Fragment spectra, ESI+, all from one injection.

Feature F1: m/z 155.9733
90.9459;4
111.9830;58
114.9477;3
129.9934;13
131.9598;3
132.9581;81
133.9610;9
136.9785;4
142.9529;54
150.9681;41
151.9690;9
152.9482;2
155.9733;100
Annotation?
Likely inorganic or metal-containing ion. Retention 52 s.

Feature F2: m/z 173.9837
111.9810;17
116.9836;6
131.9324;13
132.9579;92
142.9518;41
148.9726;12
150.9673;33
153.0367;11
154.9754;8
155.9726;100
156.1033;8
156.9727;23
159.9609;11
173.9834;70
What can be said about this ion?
Likely inorganic or metal-containing ion. Retention 49 s.

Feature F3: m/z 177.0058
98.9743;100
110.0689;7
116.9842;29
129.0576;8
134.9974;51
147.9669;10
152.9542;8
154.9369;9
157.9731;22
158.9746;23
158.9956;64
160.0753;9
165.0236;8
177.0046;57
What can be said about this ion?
Likely inorganic or metal-containing ion. Retention 51 s.

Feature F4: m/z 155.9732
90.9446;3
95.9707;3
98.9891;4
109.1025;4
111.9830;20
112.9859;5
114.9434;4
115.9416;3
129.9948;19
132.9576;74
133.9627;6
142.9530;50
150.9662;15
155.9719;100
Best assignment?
Likely inorganic or metal-containing ion. Retention 47 s.

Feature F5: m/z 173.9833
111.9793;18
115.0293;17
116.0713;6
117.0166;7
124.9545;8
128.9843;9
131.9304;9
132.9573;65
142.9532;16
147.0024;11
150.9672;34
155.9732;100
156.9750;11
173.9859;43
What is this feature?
Likely inorganic or metal-containing ion. Retention 42 s.

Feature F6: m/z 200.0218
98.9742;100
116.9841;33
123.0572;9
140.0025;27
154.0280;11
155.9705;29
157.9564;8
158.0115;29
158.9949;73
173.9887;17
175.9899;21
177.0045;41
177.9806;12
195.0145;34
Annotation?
Reads as calcium adduct ion (CaC6H10NO4+). Retention 28 s.

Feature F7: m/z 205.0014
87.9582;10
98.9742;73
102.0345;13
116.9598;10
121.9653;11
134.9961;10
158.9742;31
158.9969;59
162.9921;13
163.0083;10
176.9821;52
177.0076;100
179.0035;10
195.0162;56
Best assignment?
No confident formula. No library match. Retention 39 s.

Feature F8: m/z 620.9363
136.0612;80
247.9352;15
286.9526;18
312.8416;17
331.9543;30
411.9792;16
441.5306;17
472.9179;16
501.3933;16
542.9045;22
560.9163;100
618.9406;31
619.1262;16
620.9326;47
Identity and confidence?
Precursor loses C2H4O2 to 560.9163. No confident formula. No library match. Retention 45 s.

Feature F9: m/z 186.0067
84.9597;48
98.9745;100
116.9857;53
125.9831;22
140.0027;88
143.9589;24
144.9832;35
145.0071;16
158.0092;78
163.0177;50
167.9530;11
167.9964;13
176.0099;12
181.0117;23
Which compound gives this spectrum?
Reads as calcium adduct ion (CaC6H7N2ONa+). Retention 30 s.

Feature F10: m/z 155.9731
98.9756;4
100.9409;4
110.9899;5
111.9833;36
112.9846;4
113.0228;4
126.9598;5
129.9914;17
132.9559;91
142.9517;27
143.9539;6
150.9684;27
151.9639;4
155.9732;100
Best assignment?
Likely inorganic or metal-containing ion. Retention 51 s.

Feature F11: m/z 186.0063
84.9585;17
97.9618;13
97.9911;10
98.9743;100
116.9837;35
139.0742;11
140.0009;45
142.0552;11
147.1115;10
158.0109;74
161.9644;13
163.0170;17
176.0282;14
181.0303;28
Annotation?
Reads as calcium adduct ion (CaC6H7N2ONa+). Retention 44 s.

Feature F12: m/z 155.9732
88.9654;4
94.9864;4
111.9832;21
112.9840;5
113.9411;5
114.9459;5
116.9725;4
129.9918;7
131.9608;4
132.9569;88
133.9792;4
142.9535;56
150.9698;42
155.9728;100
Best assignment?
Likely inorganic or metal-containing ion. Retention 54 s.

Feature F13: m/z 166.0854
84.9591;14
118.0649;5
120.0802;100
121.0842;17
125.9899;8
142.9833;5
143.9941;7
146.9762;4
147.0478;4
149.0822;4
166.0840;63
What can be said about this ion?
Precursor loses CH2O2 to 120.0802. Formula candidates: C9H12NO2+ (37% of fragment height). Top candidate: [M+H]+ of C9H11NO2. Under C9H12NO2+: peaks explained: 120.0802 C8H10N+, 118.0649 C8H8N+. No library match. Retention 33 s.

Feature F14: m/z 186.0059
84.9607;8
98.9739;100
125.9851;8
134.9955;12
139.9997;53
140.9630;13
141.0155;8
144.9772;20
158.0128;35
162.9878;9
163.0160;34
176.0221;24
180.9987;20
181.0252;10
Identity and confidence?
Reads as calcium adduct ion (CaC6H7N2ONa+). Retention 40 s.

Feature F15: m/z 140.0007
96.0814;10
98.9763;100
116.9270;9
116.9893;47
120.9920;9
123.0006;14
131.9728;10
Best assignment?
Tentative composition C2H6NO4S+. The call may need more than this one scan. Much of the strong signal is not assigned to this ion. Retention 29 s.

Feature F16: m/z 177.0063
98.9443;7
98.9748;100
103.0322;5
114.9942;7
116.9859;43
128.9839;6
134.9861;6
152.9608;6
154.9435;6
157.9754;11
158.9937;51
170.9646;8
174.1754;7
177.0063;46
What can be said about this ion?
Likely inorganic or metal-containing ion. Retention 48 s.

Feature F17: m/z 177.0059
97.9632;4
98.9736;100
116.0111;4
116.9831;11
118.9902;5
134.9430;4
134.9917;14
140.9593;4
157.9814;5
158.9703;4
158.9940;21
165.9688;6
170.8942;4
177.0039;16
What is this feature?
Likely inorganic or metal-containing ion. Retention 43 s.

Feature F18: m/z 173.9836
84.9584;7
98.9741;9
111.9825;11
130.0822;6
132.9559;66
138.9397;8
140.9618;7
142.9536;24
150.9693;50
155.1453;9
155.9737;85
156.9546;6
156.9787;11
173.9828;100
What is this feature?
Likely inorganic or metal-containing ion. Retention 54 s.

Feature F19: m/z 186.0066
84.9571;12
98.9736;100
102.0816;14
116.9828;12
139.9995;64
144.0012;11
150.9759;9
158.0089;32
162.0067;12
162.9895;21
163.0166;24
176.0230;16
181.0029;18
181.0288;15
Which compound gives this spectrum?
Reads as calcium adduct ion (CaC6H7N2ONa+). Retention 29 s.

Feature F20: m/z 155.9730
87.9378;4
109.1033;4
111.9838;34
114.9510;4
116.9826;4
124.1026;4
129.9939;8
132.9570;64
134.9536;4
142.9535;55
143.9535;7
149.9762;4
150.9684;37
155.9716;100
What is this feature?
Likely inorganic or metal-containing ion. Retention 53 s.

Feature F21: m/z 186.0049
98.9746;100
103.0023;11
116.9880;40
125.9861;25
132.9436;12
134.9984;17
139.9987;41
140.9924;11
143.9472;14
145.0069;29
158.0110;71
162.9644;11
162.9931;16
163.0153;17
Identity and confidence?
Precursor loses CH2O2 to 139.9987. No confident formula. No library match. Retention 43 s.

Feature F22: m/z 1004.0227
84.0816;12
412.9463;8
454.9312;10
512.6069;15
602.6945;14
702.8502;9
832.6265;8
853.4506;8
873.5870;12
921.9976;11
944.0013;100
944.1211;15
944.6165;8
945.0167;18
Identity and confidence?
Precursor loses C2H4O2 to 944.0013. No confident formula. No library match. Retention 52 s.

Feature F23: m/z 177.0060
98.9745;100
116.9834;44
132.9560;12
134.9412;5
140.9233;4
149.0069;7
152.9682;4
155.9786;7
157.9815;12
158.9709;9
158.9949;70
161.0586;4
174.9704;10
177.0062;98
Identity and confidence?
Likely inorganic or metal-containing ion. Retention 47 s.

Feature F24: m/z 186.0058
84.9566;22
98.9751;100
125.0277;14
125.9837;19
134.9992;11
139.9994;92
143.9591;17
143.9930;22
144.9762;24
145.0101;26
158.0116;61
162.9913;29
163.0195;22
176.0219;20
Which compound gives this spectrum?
Reads as calcium adduct ion (CaC6H7N2ONa+). Retention 42 s.

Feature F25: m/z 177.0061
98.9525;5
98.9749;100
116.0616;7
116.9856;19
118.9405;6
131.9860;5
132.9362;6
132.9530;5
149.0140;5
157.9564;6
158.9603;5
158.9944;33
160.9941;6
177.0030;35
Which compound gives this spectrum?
Likely inorganic or metal-containing ion. Retention 50 s.

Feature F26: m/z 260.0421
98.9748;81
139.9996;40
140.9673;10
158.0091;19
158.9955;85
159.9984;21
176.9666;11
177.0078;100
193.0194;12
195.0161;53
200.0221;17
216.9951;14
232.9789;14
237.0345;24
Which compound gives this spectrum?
Reads as calcium adduct ion (CaC8H14NO6+). Retention 36 s.

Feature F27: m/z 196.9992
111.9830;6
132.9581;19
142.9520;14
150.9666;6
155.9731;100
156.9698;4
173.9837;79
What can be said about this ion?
Likely inorganic or metal-containing ion. Retention 38 s.

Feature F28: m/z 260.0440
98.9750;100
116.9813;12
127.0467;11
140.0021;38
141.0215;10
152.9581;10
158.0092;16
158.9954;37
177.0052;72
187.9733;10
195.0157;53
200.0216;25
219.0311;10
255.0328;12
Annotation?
Reads as calcium adduct ion (CaC8H14NO6+). Retention 34 s.

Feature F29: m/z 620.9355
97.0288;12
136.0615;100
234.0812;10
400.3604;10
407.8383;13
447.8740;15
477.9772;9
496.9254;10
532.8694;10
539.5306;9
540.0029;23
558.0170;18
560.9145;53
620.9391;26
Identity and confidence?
Precursor loses C2H4O2 to 560.9145. No confident formula. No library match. Retention 48 s.

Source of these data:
Organism: Mus musculus
MS platform: Bruker impact HD (Q-TOF)
Study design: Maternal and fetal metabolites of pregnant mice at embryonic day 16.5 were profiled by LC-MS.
Sample metadata: time: embryonic day 16.5
Project: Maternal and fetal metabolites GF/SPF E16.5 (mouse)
Keywords: Fetomaternal, Germ-Free, Pregnancy, Microbiome
